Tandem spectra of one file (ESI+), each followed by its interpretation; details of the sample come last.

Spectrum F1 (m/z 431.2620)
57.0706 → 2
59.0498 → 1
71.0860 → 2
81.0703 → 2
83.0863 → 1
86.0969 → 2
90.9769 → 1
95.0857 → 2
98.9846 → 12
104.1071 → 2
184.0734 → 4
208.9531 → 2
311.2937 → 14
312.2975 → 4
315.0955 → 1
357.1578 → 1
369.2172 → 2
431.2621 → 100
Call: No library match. No formula scored well. Small ions: 104.1071 C5H14NO+, 95.0857 C7H11+, 86.0969 C5H12N+, 83.0863 C6H11+, 81.0703 C6H9+, 71.0860 C5H11+, 59.0498 C3H7O+, 57.0706 C4H9+. RT 25.4 min.

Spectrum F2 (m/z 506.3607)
60.0815 → 2
81.0703 → 1
86.0969 → 7 (C5H12N+)
95.0859 → 1
104.1073 → 100 (C5H14NO+)
105.1101 → 2
123.0239 → 1
125.0000 → 3
184.0733 → 16 (C5H15NO4P+)
195.0032 → 1
Call: Likely the lipid LPC O-18:2 (C26H52NO6P, [M+H]+). RT 25.3 min.

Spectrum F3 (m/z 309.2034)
57.0343 → 7 (C3H5O+)
57.0708 → 4 (C4H9+)
59.0499 → 76 (C3H7O+)
69.0705 → 3 (C5H9+)
71.0861 → 3
83.0860 → 4 (C6H11+)
95.0862 → 5 (C7H11+)
97.1014 → 3
107.0494 → 3
111.0421 → 4 (C4H8NaO2+)
111.1169 → 5 (C8H15+)
117.0912 → 12 (C6H13O2+)
121.1013 → 3
181.0854 → 6
221.1517 → 7 (C12H22NaO2+ (loss of C4H8O2))
289.1135 → 6
294.8347 → 6
309.2034 → 100 (C16H30NaO4+ (precursor))
Call: C16H30NaO4+; most likely C16H30O4 as [M+Na]+. No structure assigned. RT 25.4 min.
Chance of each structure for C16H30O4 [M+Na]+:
- 3-butanoyloxydodecanoic acid, CCCCCCCCCC(CC(=O)O)OC(=O)CCC: 0.15
- CCCCCCCCCCC(OC(=O)CCC)C(=O)O (in silico): 0.03
- something else: 0.82

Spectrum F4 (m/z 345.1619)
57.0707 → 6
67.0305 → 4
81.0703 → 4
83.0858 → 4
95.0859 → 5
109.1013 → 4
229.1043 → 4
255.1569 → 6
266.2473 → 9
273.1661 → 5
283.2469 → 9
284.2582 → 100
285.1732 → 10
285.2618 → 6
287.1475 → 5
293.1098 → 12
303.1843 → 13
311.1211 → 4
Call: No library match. No formula scored well. Small ions: 95.0859 C7H11+, 57.0707 C4H9+. RT 25.3 min.

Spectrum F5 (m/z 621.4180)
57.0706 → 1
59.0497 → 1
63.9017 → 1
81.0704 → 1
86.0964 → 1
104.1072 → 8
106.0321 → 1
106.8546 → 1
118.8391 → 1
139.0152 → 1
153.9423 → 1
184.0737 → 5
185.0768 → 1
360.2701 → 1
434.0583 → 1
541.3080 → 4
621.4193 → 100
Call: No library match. No formula scored well. Small ions: 104.1072 C5H14NO+, 86.0964 C5H12N+, 81.0704 C6H9+, 59.0497 C3H7O+, 57.0706 C4H9+. RT 25.3 min.

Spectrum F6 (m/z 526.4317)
57.0706 → 4 (C4H9+)
59.0499 → 3
71.0861 → 5 (C5H11+)
85.1020 → 3
87.0446 → 3
89.0602 → 100
101.0600 → 21 (C5H9O2+)
102.0627 → 2
104.1072 → 5
120.9664 → 9
133.0860 → 81
164.0086 → 8
177.1122 → 15
198.9742 → 3
363.2893 → 14
364.2913 → 2
385.2706 → 3
483.2462 → 4
Call: [M+NH4]+ of C27H56O8; a weak lead is CCCCCCCCCCCCCOCCOCCOCCOCCOCCOCCOCCO or something close to it. Class: Organooxygen compounds. RT 25.3 min.
Chance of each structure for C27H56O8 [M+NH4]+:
- CCCCCCCCCCCCCOCCOCCOCCOCCOCCOCCOCCO: 0.66
- CC(C)CCCCCCCCCCOCCOCCOCCOCCOCCOCCOCCO: 0.04
- something else: 0.30

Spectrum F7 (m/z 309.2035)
57.0343 → 6 (C3H5O+)
57.0705 → 3 (C4H9+)
59.0499 → 78 (C3H7O+)
69.0706 → 4 (C5H9+)
71.0861 → 3
95.0861 → 4 (C7H11+)
111.0417 → 5 (C4H8NaO2+)
111.1171 → 4 (C8H15+)
117.0912 → 10 (C6H13O2+)
121.1012 → 3
149.0592 → 3
181.0856 → 7
191.1794 → 3
221.1510 → 6 (C12H22NaO2+ (loss of C4H8O2))
289.1138 → 6
294.8348 → 5
307.1254 → 3
309.2033 → 100 (C16H30NaO4+ (precursor))
Call: Tentatively 2,2,4-Trimethyl-1,3-pentadienol diisobutyrate, CC(C)C(=O)OCC(C)(C)C(OC(=O)C(C)C)C(C)C (C16H30O4, [M+Na]+). RT 25.3 min.
Chance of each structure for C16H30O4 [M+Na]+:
- 2,2,4-Trimethyl-1,3-pentadienol diisobutyrate, CC(C)C(=O)OCC(C)(C)C(OC(=O)C(C)C)C(C)C: 0.50
- something else: 0.50

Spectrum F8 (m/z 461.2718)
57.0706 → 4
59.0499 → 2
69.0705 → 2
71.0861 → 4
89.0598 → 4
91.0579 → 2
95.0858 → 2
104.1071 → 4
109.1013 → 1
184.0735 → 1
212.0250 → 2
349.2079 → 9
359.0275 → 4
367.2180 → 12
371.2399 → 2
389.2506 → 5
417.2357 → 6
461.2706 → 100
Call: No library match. No formula scored well. Small ions: 109.1013 C8H13+, 104.1071 C5H14NO+, 95.0858 C7H11+, 89.0598 C4H9O2+, 71.0861 C5H11+, 69.0705 C5H9+, 59.0499 C3H7O+, 57.0706 C4H9+. RT 25.4 min.

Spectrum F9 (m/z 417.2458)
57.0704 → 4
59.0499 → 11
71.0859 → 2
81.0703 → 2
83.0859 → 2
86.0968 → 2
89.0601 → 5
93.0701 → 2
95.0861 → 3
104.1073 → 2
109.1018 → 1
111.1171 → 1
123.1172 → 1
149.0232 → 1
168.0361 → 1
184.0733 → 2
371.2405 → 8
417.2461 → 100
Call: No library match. No formula scored well. Neutral losses: CH2O2 to 371.2405. Small ions: 123.1172 C9H15+, 111.1171 C8H15+, 109.1018 C8H13+, 104.1073 C5H14NO+, 95.0861 C7H11+, 93.0701 C7H9+, 89.0601 C4H9O2+, 86.0968 C5H12N+, 83.0859 C6H11+, 81.0703 C6H9+, 71.0859 C5H11+, 59.0499 C3H7O+, 57.0704 C4H9+. RT 25.4 min.

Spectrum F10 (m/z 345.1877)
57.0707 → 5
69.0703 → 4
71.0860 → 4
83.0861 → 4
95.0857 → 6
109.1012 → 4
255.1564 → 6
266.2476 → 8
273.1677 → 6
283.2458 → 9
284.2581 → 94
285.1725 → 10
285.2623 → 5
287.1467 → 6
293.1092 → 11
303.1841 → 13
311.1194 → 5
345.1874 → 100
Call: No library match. No formula scored well. Small ions: 95.0857 C7H11+, 57.0707 C4H9+. RT 25.3 min.

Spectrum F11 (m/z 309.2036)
57.0343 → 6 (C3H5O+)
57.0707 → 6 (C4H9+)
59.0499 → 76 (C3H7O+)
69.0705 → 4 (C5H9+)
71.0859 → 3 (C5H11+)
81.0702 → 4 (C6H9+)
95.0860 → 5 (C7H11+)
109.1013 → 3 (C8H13+)
111.0418 → 5 (C4H8NaO2+)
111.1168 → 4 (C8H15+)
117.0911 → 11 (C6H13O2+)
181.0858 → 6
221.1512 → 7 (C12H22NaO2+ (loss of C4H8O2))
287.0973 → 5
289.1144 → 9
294.8359 → 5
307.1263 → 4
309.2032 → 100 (C16H30NaO4+ (precursor))
Call: [M+Na]+ of C16H30O4; a weak lead is 3-butanoyloxydodecanoic acid, CCCCCCCCCC(CC(=O)O)OC(=O)CCC or something close to it. RT 25.2 min.
Chance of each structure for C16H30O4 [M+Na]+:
- 3-butanoyloxydodecanoic acid, CCCCCCCCCC(CC(=O)O)OC(=O)CCC: 0.38
- something else: 0.62

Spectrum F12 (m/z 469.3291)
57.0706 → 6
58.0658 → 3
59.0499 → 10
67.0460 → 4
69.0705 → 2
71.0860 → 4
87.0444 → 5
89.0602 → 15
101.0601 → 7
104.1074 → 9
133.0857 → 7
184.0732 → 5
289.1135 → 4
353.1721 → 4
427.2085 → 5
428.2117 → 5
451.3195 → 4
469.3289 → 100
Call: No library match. Tentative formulas, best first: C22H49N2O6S+, score 0.15. Neutral losses: H2O to 451.3195. Small ions: 104.1074 C5H14NO+, 101.0601 C5H9O2+, 89.0602 C4H9O2+, 87.0444 C4H7O2+, 71.0860 C5H11+, 69.0705 C5H9+, 59.0499 C3H7O+, 58.0658 C3H8N+, 57.0706 C4H9+. RT 25.3 min.

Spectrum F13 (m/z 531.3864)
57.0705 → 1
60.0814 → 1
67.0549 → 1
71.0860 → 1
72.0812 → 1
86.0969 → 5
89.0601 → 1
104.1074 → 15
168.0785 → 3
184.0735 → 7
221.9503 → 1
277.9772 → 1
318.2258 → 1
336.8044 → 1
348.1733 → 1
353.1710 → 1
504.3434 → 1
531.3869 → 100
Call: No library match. No formula scored well. Small ions: 104.1074 C5H14NO+, 89.0601 C4H9O2+, 86.0969 C5H12N+, 71.0860 C5H11+, 60.0814 C3H10N+, 57.0705 C4H9+. RT 25.4 min.

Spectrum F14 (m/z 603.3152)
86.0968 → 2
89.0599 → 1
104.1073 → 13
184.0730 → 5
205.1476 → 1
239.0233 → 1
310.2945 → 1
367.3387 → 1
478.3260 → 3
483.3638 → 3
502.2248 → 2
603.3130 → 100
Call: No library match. No formula scored well. Small ions: 104.1073 C5H14NO+, 89.0599 C4H9O2+, 86.0968 C5H12N+. RT 25.3 min.

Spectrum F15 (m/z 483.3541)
57.0343 → 8 (C3H5O+)
57.0706 → 5 (C4H9+)
59.0499 → 100 (C3H7O+)
71.0862 → 4
89.0602 → 24 (C4H9O2+)
95.0860 → 2
101.0600 → 23 (C5H9O2+)
104.1075 → 5
115.0759 → 3
117.0913 → 24 (C6H13O2+)
133.0858 → 16 (C6H13O3+)
175.1331 → 2
177.1123 → 4
311.2576 → 16
312.2613 → 2
451.3187 → 11
465.3351 → 2
483.3491 → 24 (C24H51O9+ (precursor))
Call: [M+H]+ of C24H50O9; probably PPG (8), CC(O)COC(C)COC(C)COC(C)COC(C)COC(C)COC(C)COC(C)CO or a near isomer. Class: Organooxygen compounds. RT 25.4 min.
Chance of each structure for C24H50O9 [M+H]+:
- PPG (8), CC(O)COC(C)COC(C)COC(C)COC(C)COC(C)COC(C)COC(C)CO: 0.25
- CC(O)COC(C)COC(C)COC(C)COCC(C)OCC(C)OCC(C)OCC(C)O: 0.12
- something else: 0.63

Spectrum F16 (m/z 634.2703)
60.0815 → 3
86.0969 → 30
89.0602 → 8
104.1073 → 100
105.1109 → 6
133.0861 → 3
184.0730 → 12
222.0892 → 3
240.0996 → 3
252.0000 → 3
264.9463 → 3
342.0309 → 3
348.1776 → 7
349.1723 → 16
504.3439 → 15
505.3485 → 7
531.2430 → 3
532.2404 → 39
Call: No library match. No formula scored well. Small ions: 104.1073 C5H14NO+, 89.0602 C4H9O2+, 86.0969 C5H12N+. RT 25.4 min.

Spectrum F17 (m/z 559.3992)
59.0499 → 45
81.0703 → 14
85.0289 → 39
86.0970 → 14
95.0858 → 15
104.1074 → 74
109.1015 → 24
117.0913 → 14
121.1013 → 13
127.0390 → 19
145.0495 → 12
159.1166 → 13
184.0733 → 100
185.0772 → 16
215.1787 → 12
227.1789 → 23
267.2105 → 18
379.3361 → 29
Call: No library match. No formula scored well. Neutral losses: C6H12O6 to 379.3361. Small ions: 159.1166 C12H15+, 127.0390 C6H7O3+, 121.1013 C9H13+, 117.0913 C6H13O2+, 109.1015 C8H13+, 104.1074 C5H14NO+, 95.0858 C7H11+, 86.0970 C5H12N+, 85.0289 C4H5O2+, 81.0703 C6H9+, 59.0499 C3H7O+. RT 25.2 min.

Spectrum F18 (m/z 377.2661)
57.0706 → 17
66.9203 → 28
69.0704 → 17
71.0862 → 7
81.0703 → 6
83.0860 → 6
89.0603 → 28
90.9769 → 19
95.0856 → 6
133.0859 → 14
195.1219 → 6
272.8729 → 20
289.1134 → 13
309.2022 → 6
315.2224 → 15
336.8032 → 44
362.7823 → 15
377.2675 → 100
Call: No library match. No formula scored well. Small ions: 95.0856 C7H11+, 89.0603 C4H9O2+, 83.0860 C6H11+, 81.0703 C6H9+, 71.0862 C5H11+, 69.0704 C5H9+, 57.0706 C4H9+. RT 25.2 min.

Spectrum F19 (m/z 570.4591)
57.0706 → 6 (C4H9+)
59.0498 → 15 (C3H7O+)
71.0860 → 5 (C5H11+)
85.1018 → 4 (C6H13+)
86.0969 → 5
87.0443 → 11 (C4H7O2+)
89.0602 → 100 (C4H9O2+)
101.0601 → 5 (C5H9O2+)
104.1071 → 41
133.0859 → 59 (C6H13O3+)
146.9818 → 5
177.1123 → 16 (C8H17O4+)
184.0733 → 10
238.1623 → 3
343.1618 → 11
353.1718 → 3
511.2692 → 14
549.1594 → 3
Call: Ion formula probably C29H64NO9+. RT 25.2 min.

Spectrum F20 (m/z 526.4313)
57.0706 → 5 (C4H9+)
59.0499 → 9 (C3H7O+)
66.9909 → 17
71.0860 → 4 (C5H11+)
86.0968 → 4
89.0602 → 100
101.0600 → 25 (C5H9O2+)
104.1072 → 18
120.9665 → 14
133.0859 → 74
164.0083 → 5
177.1123 → 20
184.0734 → 13 (C9H12O4+•)
185.0771 → 4
186.0772 → 3
327.2008 → 5
363.2897 → 11
385.2724 → 4
Call: [M+NH4]+ of C27H56O8; a weak lead is CCCCCCCCCCCCCOCCOCCOCCOCCOCCOCCOCCO or something close to it. Class: Organooxygen compounds. A better scan would help confirm this. RT 25.4 min.
Chance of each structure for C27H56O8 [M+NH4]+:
- CCCCCCCCCCCCCOCCOCCOCCOCCOCCOCCOCCO: 0.63
- CC(C)CCCCCCCCCCOCCOCCOCCOCCOCCOCCOCCO: 0.03
- something else: 0.34

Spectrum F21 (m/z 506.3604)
60.0815 → 3
81.0704 → 1
86.0969 → 8 (C5H12N+)
95.0860 → 1
104.1073 → 100 (C5H14NO+)
105.1104 → 2
125.0001 → 3
184.0733 → 15 (C5H15NO4P+)
195.0025 → 1
340.7976 → 1
Call: Likely the lipid LPC O-18:2 (C26H52NO6P, [M+H]+). RT 25.3 min.

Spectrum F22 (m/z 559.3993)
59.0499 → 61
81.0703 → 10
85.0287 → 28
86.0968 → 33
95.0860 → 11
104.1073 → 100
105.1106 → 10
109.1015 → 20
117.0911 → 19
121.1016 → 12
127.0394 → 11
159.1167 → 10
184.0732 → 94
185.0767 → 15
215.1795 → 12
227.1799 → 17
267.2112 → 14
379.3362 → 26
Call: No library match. No formula scored well. Neutral losses: C6H12O6 to 379.3362. Small ions: 159.1167 C12H15+, 127.0394 C6H7O3+, 121.1016 C9H13+, 117.0911 C6H13O2+, 109.1015 C8H13+, 104.1073 C5H14NO+, 95.0860 C7H11+, 86.0968 C5H12N+, 85.0287 C4H5O2+, 81.0703 C6H9+, 59.0499 C3H7O+. RT 25.4 min.

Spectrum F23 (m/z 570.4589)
57.0706 → 5 (C4H9+)
59.0498 → 5 (C3H7O+)
66.8977 → 7
66.9016 → 20
71.0861 → 4
85.1018 → 3
86.0971 → 5
87.0446 → 6 (C4H7O2+)
89.0602 → 100 (C4H9O2+)
101.0599 → 5 (C5H9O2+)
104.1073 → 39
105.1105 → 3
133.0860 → 72 (C6H13O3+)
146.9819 → 6
177.1125 → 12 (C8H17O4+)
184.0743 → 5
510.2656 → 5
511.2702 → 13
Call: Ion formula probably C29H64NO9+. RT 25.4 min.

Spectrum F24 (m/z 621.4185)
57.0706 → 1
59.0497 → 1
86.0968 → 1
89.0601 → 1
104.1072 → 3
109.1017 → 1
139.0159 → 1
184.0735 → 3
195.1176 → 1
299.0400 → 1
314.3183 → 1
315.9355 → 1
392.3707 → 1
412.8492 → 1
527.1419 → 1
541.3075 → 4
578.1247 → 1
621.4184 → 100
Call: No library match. No formula scored well. Small ions: 109.1017 C8H13+, 104.1072 C5H14NO+, 89.0601 C4H9O2+, 86.0968 C5H12N+, 59.0497 C3H7O+, 57.0706 C4H9+. RT 25.2 min.

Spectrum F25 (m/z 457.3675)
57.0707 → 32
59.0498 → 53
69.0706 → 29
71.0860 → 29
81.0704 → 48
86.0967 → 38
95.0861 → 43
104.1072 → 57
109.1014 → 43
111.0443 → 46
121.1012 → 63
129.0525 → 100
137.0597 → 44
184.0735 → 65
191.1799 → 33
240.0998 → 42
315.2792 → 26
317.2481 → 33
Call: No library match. No formula scored well. Small ions: 121.1012 C9H13+, 111.0443 C6H7O2+, 109.1014 C8H13+, 104.1072 C5H14NO+, 95.0861 C7H11+, 86.0967 C5H12N+, 81.0704 C6H9+, 71.0860 C5H11+, 69.0706 C5H9+, 59.0498 C3H7O+, 57.0707 C4H9+. RT 25.4 min.

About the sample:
Species: Bathymodiolus azoricus
Mass spectrometer: Q Exactive
Preparation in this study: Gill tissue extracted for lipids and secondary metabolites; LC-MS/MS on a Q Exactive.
Material: gill tissue
Project: Bathymodiolus comp
Repository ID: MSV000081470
